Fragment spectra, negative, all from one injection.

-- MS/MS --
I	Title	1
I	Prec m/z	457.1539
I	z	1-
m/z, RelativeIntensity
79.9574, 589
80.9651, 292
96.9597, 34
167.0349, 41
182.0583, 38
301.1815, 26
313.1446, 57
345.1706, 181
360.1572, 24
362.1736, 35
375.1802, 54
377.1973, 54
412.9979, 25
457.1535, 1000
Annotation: Formula candidates: C21H29O9S- (88% of fragment height). tR 676 s. CE 30.

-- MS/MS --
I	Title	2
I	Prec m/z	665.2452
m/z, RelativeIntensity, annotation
67.9608, 59, 
67.9648, 140, 
121.0294, 1000, C7H5O2-
257.1761, 42, C14H25O4-
313.0735, 60, 
665.2449, 546, C32H41O15- (precursor)
Annotation: Tentative composition C32H41O15-. tR 703 s. CE 30.

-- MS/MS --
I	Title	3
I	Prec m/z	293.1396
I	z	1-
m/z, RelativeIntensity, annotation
71.0501, 83, C4H7O-
99.0452, 47, C5H7O2- (C11H14O3 lost)
115.0399, 1000, C5H7O3- (C11H14O2 lost)
162.0685, 572, C10H10O2-•
163.0749, 54, 
177.0919, 776, C11H13O2- (C5H8O3 lost)
216.1157, 202, C14H16O2-•
231.1385, 255, C15H19O2- (CH2O3 lost)
293.1395, 54, C16H21O5- (precursor)
Annotation: Tentatively Tocopheronic acid, CC1=C(C)C(=O)C(CCC(C)(O)CCC(=O)O)=C(C)C1=O (C16H22O5, [M-H]-). tR 653 s. CE 30.
Structure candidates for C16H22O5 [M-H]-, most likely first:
- Tocopheronic acid, CC1=C(C)C(=O)C(CCC(C)(O)CCC(=O)O)=C(C)C1=O, p=0.68
- Cc1c(C)c2c(c(C)c1O)CCC(C)(CC(O)C(=O)O)O2, p=0.06
- something else, p=0.26

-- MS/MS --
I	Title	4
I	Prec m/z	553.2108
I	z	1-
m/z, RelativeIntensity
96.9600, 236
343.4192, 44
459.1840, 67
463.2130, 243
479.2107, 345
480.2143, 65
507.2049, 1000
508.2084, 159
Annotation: Precursor loses CH2O2 to 507.2049, C2H2O3 to 479.2107. tR 700 s. CE 30.

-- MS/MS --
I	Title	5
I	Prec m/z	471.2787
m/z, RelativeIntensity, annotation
61.9884, 54, 
96.9600, 1000, HO4S-
Annotation: [M-H]- of C25H44O6S; a weak lead is CCC1C(O)C2C3CCC(C(C)CCOS(=O)(=O)O)C3(C)CCC2C2(C)CCC(O)CC12 or something close to it. The spectrum may be mixed. tR 700 s. CE 30.
Structure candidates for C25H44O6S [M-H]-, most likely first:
- CCC1C(O)C2C3CCC(C(C)CCOS(=O)(=O)O)C3(C)CCC2C2(C)CCC(O)CC12, p=0.24
- something else, p=0.76

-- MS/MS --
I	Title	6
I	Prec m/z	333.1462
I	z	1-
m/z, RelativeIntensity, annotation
120.0818, 68, C8H10N-
134.0975, 46, C9H12N- (C8H9NO5 lost)
242.1060, 44, 
257.1026, 43, 
257.1297, 1000, C15H17N2O2- (C2H4O3 lost)
258.1322, 44, 
Annotation: Tentative composition C17H21N2O5-. Another ion of the same compound would help confirm this. tR 541 s. CE 30.

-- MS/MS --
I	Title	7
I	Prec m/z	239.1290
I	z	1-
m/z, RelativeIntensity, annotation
67.9907, 202, C3O2-•
67.9947, 122, 
195.1390, 1000, C12H19O2- (CO2 lost)
Annotation: Ion C13H19O4-, likely [M-H]- of C13H20O4; structure open. tR 700 s. CE 30.

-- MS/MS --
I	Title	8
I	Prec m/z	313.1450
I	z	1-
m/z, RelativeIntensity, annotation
149.0608, 1000, C9H9O2- (C10H12O2 lost)
163.0768, 89, C10H11O2- (C9H10O2 lost)
313.1442, 286, C19H21O4- (precursor)
Annotation: [M-H]- of C19H22O4; probably Platyphyllonol, O=C(CCc1ccc(O)cc1)CC(O)CCc1ccc(O)cc1 or a near isomer. tR 597 s. CE 30.
Structure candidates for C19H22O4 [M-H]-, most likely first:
- Platyphyllonol, O=C(CCc1ccc(O)cc1)CC(O)CCc1ccc(O)cc1, p=0.49
- something else, p=0.51

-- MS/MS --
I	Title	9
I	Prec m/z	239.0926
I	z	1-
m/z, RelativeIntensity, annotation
74.8883, 48, 
151.1127, 399, C10H15O- (C2O4 lost)
195.1024, 1000, C11H15O3- (CO2 lost)
239.0928, 336, C12H15O5- (precursor)
Annotation: [M-H]- of C12H16O5; a weak lead is CMPF, CCCc1oc(CCC(=O)O)c(C(=O)O)c1C or something close to it. tR 688 s. CE 30.
Structure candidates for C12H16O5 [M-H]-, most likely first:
- CMPF, CCCc1oc(CCC(=O)O)c(C(=O)O)c1C, p=0.48
- 5-(2-carboxyethyl)-3-methyl-4-propylfuran-2-carboxylic acid, CCCc1c(CCC(=O)O)oc(C(=O)O)c1C, p=0.11
- 3,4-dimethyl-5-carboxyethyl-2-furanpropanoic acid, Cc1c(CCC(=O)O)oc(CCC(=O)O)c1C, p=0.04
- something else, p=0.37

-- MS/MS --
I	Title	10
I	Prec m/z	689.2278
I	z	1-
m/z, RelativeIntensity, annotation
61.9885, 82, 
98.9560, 89, 
116.9287, 83, 
136.8777, 75, 
307.0896, 97, C8H19O12-
343.0762, 365, 
351.0813, 104, 
397.0851, 127, C10H21O16-
423.0659, 164, 
424.0708, 128, 
430.1604, 166, C21H25F3O6-•
432.1743, 137, C21H27F3O6-•
441.0727, 107, 
474.1483, 294, 
475.1475, 107, 
476.1625, 267, 
547.1417, 193, 
643.2233, 1000, C27H38F3O14- (CH2O2 lost)
644.2231, 136, 
689.2310, 468, C28H40F3O16- (precursor)
Annotation: Tentative composition C28H40F3O16-. Another ion of the same compound would help confirm this. tR 569 s. CE 30.

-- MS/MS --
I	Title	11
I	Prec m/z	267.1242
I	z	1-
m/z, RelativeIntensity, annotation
59.0139, 1000, C2H3O2-
125.0611, 48, C7H9O2- (C7H10O3 lost)
223.1342, 567, C13H19O3- (CO2 lost)
267.1241, 108, C14H19O5- (precursor)
Annotation: Ion C14H19O5-, likely [M-H]- of C14H20O5; structure open. tR 597 s. CE 30.

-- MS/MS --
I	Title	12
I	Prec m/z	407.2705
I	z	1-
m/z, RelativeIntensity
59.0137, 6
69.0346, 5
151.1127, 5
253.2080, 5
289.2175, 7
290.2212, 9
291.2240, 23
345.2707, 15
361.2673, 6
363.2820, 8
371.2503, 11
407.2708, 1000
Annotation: Formula candidates: C24H40O3P- (90% of fragment height). Precursor loses 2 H2O to 371.2503. tR 676 s. CE 30.

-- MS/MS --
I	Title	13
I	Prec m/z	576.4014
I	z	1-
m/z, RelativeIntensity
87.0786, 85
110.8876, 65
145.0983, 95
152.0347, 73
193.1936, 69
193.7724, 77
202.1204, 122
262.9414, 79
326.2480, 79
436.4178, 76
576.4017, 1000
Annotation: Tentative composition C32H54N3O6-. tR 678 s. CE 30.

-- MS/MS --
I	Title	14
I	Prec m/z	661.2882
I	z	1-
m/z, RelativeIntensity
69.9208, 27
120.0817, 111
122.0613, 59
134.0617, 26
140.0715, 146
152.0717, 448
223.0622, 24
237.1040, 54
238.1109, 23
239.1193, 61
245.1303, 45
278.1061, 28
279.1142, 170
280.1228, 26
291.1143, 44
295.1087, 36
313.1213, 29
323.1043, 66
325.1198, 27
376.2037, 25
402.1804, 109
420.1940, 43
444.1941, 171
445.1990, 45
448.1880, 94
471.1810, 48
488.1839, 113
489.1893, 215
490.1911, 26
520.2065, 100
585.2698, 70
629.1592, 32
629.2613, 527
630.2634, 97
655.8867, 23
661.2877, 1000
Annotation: Formula candidates: C35H41N4O9- (95% of fragment height). Precursor loses CH4O to 629.2613. tR 560 s. CE 30.

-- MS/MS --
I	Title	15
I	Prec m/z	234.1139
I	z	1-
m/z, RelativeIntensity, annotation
86.0612, 151, C4H8NO- from *NC(=O)CCC
98.0611, 158, C5H8NO- (C8H8O2 lost)
147.0455, 256, C9H7O2- from *C(Cc1ccccc1)C(=O)O
164.0718, 1000, C9H10NO2- from *NC(Cc1ccccc1)C(=O)O
170.0472, 43, 
234.1137, 755, C13H16NO3- (precursor)
Annotation: Likely Phe-C4:0, CCCC(=O)NC(Cc1ccccc1)C(=O)O (C13H17NO3, [M-H]-). tR 567 s. CE 30.
Structure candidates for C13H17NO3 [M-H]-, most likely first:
- Phe-C4:0, CCCC(=O)NC(Cc1ccccc1)C(=O)O, p=0.83
- 2-(2-methylpropanoylamino)-3-phenylpropanoic acid, CC(C)C(=O)NC(Cc1ccccc1)C(=O)O, p=0.10
- something else, p=0.07

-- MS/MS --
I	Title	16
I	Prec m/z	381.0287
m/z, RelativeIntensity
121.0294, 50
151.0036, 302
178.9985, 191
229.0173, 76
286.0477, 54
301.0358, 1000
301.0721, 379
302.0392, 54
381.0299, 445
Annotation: Formula candidates: C16H13O9S- (91% of fragment height). The first would be C16H14O9S as [M-H]-. If C16H13O9S-: fragment formulas: 301.0721 C16H13O6-, 301.0358 C15H9O7-, 229.0173 C9H9O5S-, 121.0294 C7H5O2-. Precursor loses SO3 to 301.0721. The spectrum may be mixed. tR 531 s. CE 30.

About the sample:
MS platform: Thermo Scientific Q Exactive Plus
